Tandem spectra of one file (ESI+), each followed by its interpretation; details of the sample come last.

{"spectrum_id": 1, "precursor_mz": 528.4985, "precursor_charge": "1+", "ions": [[81.070,12,"C6H9+"],[83.086,8,"C6H11+"],[85.102,3,"C6H13+"],[90.056,3,"C3H8NO2+"],[93.071,6,"C7H9+"],[95.086,15,"C7H11+"],[97.102,3,"C7H13+"],[109.101,11,"C8H13+"],[111.118,3,"C8H15+"],[121.102,6,"C9H13+"],[123.118,7,"C9H15+"],[129.989,3],[236.237,16,"C16H30N+"],[237.223,5,"C16H29O+"],[250.256,8],[254.248,23,"C16H32NO+"],[255.253,4],[264.268,22,"C18H34N+"],[265.253,3,"C18H33O+"],[268.264,11,"C17H34NO+"],[270.282,3],[272.258,34,"C16H34NO2+"],[273.264,5],[282.278,29,"C18H36NO+"],[283.286,7],[286.273,16,"C17H36NO2+"],[287.279,4],[290.273,9],[300.289,36,"C18H38NO2+"],[301.298,10],[318.305,8],[447.351,3],[492.484,5],[510.487,26,"C32H64NO3+ (H2O lost)"],[511.493,13],[528.498,100,"C32H66NO4+ (precursor)"]]}
C32H66NO4+; most likely C32H65NO4 as [M+H]+. No structure assigned. Likely class: Sphingolipids. Estimated probability 0.97. Elutes at 7.7 min.

{"spectrum_id": 2, "precursor_mz": 468.4406, "precursor_charge": "1+", "ions": [[81.070,3],[83.086,3],[84.081,2],[85.065,7,"C5H9O+"],[85.102,2],[89.060,9],[90.977,8],[102.091,20,"C5H12NO+"],[123.118,5],[129.988,18],[133.088,5],[158.966,5],[177.114,2],[197.977,5],[265.962,12],[311.294,49,"C20H39O2+"],[312.297,14],[328.320,9,"C20H42NO2+"],[329.332,2],[368.352,79,"C23H46NO2+"],[369.356,24],[468.441,100,"C29H58NO3+ (precursor)"]]}
[M+H]+ of C29H57NO3; a weak lead is CCCCCCCCCCCCCCCCCC(=O)OCCN1C(C)(C)CC(O)CC1(C)C or something close to it. Likely class: Fatty Acyls. Estimated probability 0.59. Elutes at 7.7 min.
Possible structures for C29H57NO3 [M+H]+ (probability): CCCCCCCCCCCCCCCCCC(=O)OCCN1C(C)(C)CC(O)CC1(C)C, p=59%; none of these, p=41%

{"spectrum_id": 3, "precursor_mz": 568.5624, "precursor_charge": "1+", "ions": [[81.070,18,"C6H9+"],[83.086,5,"C6H11+"],[84.081,7,"C5H10N+"],[85.102,6,"C6H13+"],[89.061,10],[93.071,2],[95.086,10,"C7H11+"],[97.102,4,"C7H13+"],[102.091,33,"C5H12NO+"],[109.102,2],[123.117,34,"C9H15+"],[124.121,2],[133.087,8],[264.271,2],[268.267,5],[270.283,5],[282.279,29,"C18H36NO+"],[283.284,4],[286.278,6],[296.297,2],[300.289,41,"C18H38NO2+"],[301.292,9],[311.294,50,"C20H39O2+"],[312.299,10],[312.331,22],[313.334,6],[314.307,2],[328.324,2],[368.352,100,"C23H46NO2+"],[369.356,33],[370.363,2],[394.375,5]]}
C36H74NO3+; most likely C36H73NO3 as [M+H]+. No structure assigned. Estimated probability 0.76. Elutes at 7.8 min.

{"spectrum_id": 4, "precursor_mz": 568.4544, "precursor_charge": "1+", "ions": [[81.070,16,"C6H9+"],[83.087,5,"C6H11+"],[84.082,6,"C5H10N+"],[85.102,5,"C6H13+"],[89.060,7],[95.086,9,"C7H11+"],[97.102,5,"C7H13+"],[102.091,32,"C5H12NO+"],[109.102,5,"C8H13+"],[121.103,5,"C9H13+"],[123.117,38,"C9H15+"],[124.122,4],[133.088,6],[252.273,4],[264.272,4],[268.267,4],[270.283,6],[282.279,24,"C18H36NO+"],[283.287,5],[286.274,7,"C17H36NO2+"],[296.299,5],[300.289,39,"C18H38NO2+"],[301.292,7],[311.294,52,"C20H39O2+"],[312.299,10],[312.331,19],[313.334,2],[314.310,5],[328.323,3],[368.352,100,"C23H46NO2+"],[369.356,25],[394.375,4],[447.358,4]]}
C33H62NO6+; most likely C33H61NO6 as [M+H]+. No structure assigned. A better scan would help confirm this. Estimated probability 0.72. Elutes at 7.8 min.
Possible structures for C33H61NO6 [M+H]+ (probability): CCCCCCCCCCCCCCCCCC(=O)OCCN1C(C)(C)CC(OC(=O)CCC(=O)O)CC1(C)C (in silico), p=16%; none of these, p=84%

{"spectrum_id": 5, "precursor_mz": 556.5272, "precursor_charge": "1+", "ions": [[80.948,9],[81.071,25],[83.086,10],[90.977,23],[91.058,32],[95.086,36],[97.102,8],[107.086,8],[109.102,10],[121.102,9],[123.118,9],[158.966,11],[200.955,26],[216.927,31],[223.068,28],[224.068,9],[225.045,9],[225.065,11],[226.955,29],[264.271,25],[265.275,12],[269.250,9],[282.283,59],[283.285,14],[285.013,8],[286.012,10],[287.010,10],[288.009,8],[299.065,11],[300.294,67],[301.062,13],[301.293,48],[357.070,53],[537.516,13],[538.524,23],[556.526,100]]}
Ion formula probably C34H70NO4+. A better scan would help confirm this. Much of the strong signal is not assigned to this ion. Elutes at 7.8 min.

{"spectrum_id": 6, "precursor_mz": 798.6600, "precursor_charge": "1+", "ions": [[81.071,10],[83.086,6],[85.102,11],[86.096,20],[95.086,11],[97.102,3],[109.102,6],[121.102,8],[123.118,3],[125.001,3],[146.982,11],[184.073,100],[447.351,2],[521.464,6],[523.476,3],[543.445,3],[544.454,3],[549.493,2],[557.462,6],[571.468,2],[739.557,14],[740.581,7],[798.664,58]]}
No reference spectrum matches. No formula scored well. Fragments with one fitting formula: 121.102 C9H13+, 109.102 C8H13+, 95.086 C7H11+, 86.096 C5H12N+, 85.102 C6H13+, 83.086 C6H11+, 81.071 C6H9+. Elutes at 7.8 min.

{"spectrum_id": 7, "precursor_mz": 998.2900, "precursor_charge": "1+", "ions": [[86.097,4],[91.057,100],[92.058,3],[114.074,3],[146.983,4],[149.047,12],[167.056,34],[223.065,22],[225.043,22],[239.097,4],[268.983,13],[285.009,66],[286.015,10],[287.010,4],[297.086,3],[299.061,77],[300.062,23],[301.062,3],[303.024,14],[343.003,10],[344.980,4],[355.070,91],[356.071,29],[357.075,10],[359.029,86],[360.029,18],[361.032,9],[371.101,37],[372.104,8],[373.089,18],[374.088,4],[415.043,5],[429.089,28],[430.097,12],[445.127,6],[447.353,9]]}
Likely siloxane background ion. Estimated probability 0.95. Elutes at 7.8 min.

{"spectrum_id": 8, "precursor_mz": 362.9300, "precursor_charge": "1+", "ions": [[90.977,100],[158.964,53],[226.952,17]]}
Reads as salt cluster ion (C5H5O10Na6+). Estimated probability 0.94. Elutes at 7.8 min.

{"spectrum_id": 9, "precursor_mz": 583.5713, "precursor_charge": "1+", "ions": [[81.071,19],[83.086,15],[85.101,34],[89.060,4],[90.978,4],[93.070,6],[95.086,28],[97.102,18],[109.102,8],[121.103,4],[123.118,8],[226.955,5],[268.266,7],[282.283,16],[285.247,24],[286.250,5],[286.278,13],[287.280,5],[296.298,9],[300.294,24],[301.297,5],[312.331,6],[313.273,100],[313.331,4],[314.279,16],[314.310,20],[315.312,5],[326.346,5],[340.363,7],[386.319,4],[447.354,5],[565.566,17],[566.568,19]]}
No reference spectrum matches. Formula candidates: C37H75O4+ (score 0.18, explains 60%). Fragments with one fitting formula: 123.118 C9H15+, 109.102 C8H13+, 97.102 C7H13+, 95.086 C7H11+, 93.070 C7H9+, 85.101 C6H13+, 83.086 C6H11+, 81.071 C6H9+. Elutes at 7.8 min.

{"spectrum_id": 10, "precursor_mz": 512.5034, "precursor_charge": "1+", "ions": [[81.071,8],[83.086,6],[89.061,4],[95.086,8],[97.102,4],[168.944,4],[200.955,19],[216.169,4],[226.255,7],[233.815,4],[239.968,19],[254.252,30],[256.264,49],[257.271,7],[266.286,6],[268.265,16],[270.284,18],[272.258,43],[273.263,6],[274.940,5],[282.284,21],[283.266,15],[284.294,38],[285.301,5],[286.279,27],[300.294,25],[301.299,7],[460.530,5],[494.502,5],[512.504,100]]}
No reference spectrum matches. Formula candidates: C32H66NO3+ (score 0.31, explains 48%). Fragments with one fitting formula: 97.102 C7H13+, 95.086 C7H11+, 89.061 C4H9O2+, 83.086 C6H11+, 81.071 C6H9+. Elutes at 7.9 min.

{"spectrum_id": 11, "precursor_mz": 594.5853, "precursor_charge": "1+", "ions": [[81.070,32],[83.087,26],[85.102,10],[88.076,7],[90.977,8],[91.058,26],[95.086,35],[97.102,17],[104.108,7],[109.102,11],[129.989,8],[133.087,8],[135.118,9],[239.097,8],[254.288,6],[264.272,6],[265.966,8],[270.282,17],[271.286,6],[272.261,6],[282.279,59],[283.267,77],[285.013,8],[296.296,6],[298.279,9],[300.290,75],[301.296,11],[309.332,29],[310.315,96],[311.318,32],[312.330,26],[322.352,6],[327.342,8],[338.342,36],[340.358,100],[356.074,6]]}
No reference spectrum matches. No formula scored well. Fragments with one fitting formula: 135.118 C10H15+, 109.102 C8H13+, 104.108 C5H14NO+, 97.102 C7H13+, 95.086 C7H11+, 88.076 C4H10NO+, 85.102 C6H13+, 83.087 C6H11+, 81.070 C6H9+. Elutes at 7.9 min.

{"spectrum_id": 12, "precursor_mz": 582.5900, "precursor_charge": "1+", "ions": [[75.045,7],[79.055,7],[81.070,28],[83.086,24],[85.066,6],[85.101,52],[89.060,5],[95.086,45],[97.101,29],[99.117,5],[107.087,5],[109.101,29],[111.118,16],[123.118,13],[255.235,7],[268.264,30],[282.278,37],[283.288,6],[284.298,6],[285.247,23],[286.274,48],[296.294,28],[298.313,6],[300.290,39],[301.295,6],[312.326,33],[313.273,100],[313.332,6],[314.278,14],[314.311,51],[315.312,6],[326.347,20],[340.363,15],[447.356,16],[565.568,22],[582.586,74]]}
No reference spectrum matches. No formula scored well. Fragments with one fitting formula: 123.118 C9H15+, 111.118 C8H15+, 109.101 C8H13+, 107.087 C8H11+, 99.117 C7H15+, 97.101 C7H13+, 95.086 C7H11+, 89.060 C4H9O2+, 85.101 C6H13+, 83.086 C6H11+, 81.070 C6H9+, 79.055 C6H7+, 75.045 C3H7O2+. Elutes at 8.0 min.

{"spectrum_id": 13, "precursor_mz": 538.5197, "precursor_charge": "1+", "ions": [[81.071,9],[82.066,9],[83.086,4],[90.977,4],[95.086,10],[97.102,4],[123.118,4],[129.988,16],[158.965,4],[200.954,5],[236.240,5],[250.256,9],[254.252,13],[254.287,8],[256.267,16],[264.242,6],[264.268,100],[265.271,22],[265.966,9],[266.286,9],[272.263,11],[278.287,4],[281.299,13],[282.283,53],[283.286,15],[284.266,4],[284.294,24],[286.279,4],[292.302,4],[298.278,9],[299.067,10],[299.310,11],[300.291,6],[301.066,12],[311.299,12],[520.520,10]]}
Probably Cer 34:1;O2, C34H67NO3, as [M+H]+. Elutes at 8.0 min.

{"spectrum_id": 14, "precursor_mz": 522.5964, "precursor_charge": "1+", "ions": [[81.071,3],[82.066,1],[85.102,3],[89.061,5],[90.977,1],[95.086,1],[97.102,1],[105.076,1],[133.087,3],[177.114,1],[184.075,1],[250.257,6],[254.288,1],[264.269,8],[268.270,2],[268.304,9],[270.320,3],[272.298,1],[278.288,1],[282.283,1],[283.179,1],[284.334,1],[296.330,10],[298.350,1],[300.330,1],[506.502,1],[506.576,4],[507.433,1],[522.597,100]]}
The ion is C36H76N+. A better scan would help confirm this. Elutes at 8.0 min.

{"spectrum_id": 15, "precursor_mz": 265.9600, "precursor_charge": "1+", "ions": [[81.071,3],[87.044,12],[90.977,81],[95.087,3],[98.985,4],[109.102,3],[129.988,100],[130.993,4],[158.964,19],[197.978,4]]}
Likely inorganic or metal-containing ion. Estimated probability 0.80. Elutes at 8.1 min.

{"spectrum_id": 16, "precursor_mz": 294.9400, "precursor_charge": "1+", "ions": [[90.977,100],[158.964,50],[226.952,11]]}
Likely inorganic or metal-containing ion. Estimated probability 0.80. Elutes at 8.2 min.

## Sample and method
Mass spectrometer: Q Exactive
Preparation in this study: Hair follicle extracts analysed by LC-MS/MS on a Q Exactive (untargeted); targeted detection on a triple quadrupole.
Run type: standard
Data set: hair follicles propimycin detection
Accession: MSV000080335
